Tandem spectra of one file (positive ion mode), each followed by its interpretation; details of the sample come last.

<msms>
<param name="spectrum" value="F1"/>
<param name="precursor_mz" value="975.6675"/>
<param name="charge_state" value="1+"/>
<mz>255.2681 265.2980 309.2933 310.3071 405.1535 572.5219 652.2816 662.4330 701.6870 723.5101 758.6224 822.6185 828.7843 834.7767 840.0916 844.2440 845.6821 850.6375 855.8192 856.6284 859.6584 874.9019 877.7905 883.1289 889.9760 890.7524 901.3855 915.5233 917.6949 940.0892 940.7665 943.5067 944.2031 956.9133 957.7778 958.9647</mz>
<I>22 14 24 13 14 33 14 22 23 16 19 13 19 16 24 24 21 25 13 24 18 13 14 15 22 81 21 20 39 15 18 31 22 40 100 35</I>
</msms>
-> Ion formula probably C58H91N2O10+. Another ion of the same compound would help confirm this. Much of the strong signal is not assigned to this ion. Retention 41.2 min.

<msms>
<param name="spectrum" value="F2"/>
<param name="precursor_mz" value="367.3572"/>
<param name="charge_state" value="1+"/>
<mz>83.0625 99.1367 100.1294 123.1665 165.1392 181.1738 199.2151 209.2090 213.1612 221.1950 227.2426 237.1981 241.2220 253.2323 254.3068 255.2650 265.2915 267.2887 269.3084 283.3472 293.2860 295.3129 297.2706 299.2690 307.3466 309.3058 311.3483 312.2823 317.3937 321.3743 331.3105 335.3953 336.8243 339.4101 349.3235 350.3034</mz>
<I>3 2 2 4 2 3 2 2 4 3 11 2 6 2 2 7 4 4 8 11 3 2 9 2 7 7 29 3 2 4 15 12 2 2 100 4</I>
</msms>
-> Ion formula C24H47O2+; adduct and structure open. A better scan would help confirm this. Much of the strong signal is not assigned to this ion. Retention 41.3 min.

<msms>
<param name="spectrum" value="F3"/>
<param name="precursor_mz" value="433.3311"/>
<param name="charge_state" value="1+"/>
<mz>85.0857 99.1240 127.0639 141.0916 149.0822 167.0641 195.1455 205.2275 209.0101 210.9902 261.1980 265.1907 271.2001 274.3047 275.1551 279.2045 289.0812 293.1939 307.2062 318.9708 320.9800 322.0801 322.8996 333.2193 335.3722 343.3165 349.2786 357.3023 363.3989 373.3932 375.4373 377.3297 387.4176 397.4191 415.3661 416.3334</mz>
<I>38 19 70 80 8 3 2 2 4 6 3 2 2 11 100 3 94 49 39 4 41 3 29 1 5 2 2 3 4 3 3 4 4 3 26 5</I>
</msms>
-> Ion formula probably C27H45O4+. Much of the strong signal is not assigned to this ion. Retention 41.6 min.

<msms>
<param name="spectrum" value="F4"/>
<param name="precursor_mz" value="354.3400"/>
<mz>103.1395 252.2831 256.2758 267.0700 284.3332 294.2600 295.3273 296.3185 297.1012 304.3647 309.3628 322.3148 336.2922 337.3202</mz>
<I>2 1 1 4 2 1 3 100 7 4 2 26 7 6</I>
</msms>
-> Ion formula probably C22H44NO2+. A better scan would help confirm this. Much of the strong signal is not assigned to this ion. Retention 41.7 min.

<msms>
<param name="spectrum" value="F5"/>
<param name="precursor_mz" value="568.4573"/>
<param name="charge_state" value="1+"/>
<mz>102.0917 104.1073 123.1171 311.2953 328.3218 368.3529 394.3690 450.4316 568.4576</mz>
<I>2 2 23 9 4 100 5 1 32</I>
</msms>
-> Likely formula C33H61NO6 ([M+H]+, ion C33H62NO6+). (p = 0.83). Retention 41.7 min.
Peaks:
568.4576 = precursor
394.3690 = C25H48NO2+
368.3529 = C23H46NO2+
328.3218 = C20H42NO2+
311.2953 = C20H39O2+
123.1171 = C9H15+
Candidates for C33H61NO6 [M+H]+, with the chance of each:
21% CCCCCCCCCCCCCCCCCC(=O)OCCN1C(C)(C)CC(OC(=O)CCC(=O)O)CC1(C)C (in silico)
79% other

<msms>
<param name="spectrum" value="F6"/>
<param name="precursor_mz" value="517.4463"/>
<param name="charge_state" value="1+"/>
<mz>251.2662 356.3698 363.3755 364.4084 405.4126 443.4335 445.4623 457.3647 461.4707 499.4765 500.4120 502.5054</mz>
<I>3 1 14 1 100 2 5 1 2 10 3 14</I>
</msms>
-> Ranked ion formulas (unconfirmed): C30H61O6+ (score 0.13, explains 40%). Retention 41.8 min.

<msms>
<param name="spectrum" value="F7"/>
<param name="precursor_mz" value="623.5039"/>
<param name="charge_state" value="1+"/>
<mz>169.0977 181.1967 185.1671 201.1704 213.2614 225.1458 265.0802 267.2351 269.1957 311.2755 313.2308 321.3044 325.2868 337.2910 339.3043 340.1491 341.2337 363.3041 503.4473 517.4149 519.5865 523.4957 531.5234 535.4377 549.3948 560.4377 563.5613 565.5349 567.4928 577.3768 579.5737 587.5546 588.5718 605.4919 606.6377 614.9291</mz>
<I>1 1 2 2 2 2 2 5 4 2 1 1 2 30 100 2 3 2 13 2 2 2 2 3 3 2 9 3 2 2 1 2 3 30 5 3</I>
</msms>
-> Likely formula C41H68O5 ([M+H-H2O]+, ion C41H67O4+). Likely class: Glycerolipids. A better scan would help confirm this. (p = 0.87). Retention 41.8 min.
Peaks:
605.4919 = C41H65O3+ (loss of H2O)
503.4473 = C33H59O3+
339.3043 = C25H39+
337.2910 = C25H37+

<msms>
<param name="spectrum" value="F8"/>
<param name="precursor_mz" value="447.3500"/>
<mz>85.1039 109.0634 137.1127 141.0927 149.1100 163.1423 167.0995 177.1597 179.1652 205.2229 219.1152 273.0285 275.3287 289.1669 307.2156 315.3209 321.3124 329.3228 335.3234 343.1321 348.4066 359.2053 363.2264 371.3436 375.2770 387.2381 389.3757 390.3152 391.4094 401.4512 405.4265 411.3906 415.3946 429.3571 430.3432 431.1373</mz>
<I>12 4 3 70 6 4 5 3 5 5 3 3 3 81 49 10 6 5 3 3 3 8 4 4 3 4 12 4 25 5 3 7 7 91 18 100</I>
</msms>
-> Ion formula probably C28H47O4+. A better scan would help confirm this. Much of the strong signal is not assigned to this ion. Retention 41.9 min.

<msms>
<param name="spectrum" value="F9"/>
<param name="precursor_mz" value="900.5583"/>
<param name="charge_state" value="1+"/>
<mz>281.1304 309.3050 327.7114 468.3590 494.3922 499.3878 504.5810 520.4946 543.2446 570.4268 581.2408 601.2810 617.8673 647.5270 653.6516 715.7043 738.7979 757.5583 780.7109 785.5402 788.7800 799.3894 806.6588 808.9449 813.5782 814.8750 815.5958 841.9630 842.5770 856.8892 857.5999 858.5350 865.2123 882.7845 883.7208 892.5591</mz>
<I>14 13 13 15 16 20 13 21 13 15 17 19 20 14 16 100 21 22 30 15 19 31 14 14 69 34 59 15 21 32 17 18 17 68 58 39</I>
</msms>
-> Ion formula probably C47H83NO13P+. Another ion of the same compound would help confirm this. Retention 42.1 min.

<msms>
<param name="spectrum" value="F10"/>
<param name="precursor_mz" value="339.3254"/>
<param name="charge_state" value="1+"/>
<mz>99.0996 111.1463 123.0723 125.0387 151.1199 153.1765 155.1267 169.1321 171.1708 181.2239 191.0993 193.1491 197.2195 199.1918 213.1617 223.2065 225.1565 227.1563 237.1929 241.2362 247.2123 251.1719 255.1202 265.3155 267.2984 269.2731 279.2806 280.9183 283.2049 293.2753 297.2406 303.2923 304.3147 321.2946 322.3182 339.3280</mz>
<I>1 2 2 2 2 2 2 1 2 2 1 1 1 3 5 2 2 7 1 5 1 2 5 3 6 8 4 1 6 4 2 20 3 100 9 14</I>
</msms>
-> Ion formula C22H43O2+; adduct and structure open. A better scan would help confirm this. Much of the strong signal is not assigned to this ion. Retention 42.3 min.

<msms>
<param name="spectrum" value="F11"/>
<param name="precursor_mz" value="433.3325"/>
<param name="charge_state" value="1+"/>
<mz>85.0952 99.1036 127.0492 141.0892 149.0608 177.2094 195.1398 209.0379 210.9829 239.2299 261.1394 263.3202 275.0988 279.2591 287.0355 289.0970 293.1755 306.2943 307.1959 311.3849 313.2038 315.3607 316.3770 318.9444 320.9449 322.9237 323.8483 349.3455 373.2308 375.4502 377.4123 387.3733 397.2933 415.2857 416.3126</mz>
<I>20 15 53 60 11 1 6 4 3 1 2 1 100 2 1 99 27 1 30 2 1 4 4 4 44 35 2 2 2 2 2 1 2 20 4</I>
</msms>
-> Ion formula probably C27H45O4+. A better scan would help confirm this. Much of the strong signal is not assigned to this ion. Retention 42.7 min.

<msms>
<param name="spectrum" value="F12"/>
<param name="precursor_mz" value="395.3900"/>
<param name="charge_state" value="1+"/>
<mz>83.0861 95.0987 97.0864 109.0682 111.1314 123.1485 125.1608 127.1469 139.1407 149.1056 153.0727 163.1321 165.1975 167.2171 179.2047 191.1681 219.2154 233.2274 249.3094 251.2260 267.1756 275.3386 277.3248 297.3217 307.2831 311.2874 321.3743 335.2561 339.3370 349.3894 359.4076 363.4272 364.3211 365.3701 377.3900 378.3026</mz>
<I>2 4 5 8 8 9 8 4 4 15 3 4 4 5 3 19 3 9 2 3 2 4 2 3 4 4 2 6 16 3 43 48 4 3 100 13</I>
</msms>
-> Ion formula C26H51O2+; adduct and structure open. A better scan would help confirm this. Much of the strong signal is not assigned to this ion. Retention 42.9 min.

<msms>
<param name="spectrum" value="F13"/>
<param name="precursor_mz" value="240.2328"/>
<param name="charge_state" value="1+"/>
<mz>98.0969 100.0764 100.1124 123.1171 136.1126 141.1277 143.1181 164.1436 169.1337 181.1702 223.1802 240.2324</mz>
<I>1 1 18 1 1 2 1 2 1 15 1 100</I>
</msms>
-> Ion formula probably C15H30NO+. (p = 0.64). Retention 43.1 min.
Peaks:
240.2324 = precursor
141.1277 = C9H17O+ (loss of C6H13N)
123.1171 = C9H15+
100.1124 = C6H14N+

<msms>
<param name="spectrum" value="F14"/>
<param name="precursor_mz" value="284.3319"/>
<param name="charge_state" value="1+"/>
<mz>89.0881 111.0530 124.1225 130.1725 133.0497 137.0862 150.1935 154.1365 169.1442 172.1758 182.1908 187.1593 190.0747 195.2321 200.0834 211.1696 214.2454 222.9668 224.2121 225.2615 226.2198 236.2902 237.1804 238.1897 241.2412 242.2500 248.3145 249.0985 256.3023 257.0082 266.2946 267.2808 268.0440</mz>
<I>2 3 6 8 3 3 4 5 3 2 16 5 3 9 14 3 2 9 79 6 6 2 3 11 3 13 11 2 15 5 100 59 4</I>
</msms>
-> Ion formula probably C19H42N+. Much of the strong signal is not assigned to this ion. Retention 43.2 min.

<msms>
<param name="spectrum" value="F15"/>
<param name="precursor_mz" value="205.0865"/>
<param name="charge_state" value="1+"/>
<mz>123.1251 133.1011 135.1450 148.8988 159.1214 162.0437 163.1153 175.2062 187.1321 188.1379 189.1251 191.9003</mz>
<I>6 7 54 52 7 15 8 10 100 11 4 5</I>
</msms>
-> Ion formula probably C12H13O3+. A better scan would help confirm this. Much of the strong signal is not assigned to this ion. Retention 43.4 min.

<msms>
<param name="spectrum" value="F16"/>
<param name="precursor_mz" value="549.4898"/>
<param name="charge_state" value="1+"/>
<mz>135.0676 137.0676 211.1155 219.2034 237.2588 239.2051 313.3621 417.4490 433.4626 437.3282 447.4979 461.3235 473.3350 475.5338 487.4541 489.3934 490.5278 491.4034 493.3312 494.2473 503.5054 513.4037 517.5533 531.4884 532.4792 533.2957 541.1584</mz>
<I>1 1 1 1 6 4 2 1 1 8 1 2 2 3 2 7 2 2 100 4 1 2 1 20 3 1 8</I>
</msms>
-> Ion formula probably C35H65O4+. A better scan would help confirm this. Much of the strong signal is not assigned to this ion. Retention 43.9 min.

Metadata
Sample origin: Homo sapiens
Instrument: LTQ Orbitrap Velos
Method: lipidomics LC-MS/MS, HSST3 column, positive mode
Material: primary lung fibroblasts
Treatment: icMERS-CoV infection
Time: 12 h
Data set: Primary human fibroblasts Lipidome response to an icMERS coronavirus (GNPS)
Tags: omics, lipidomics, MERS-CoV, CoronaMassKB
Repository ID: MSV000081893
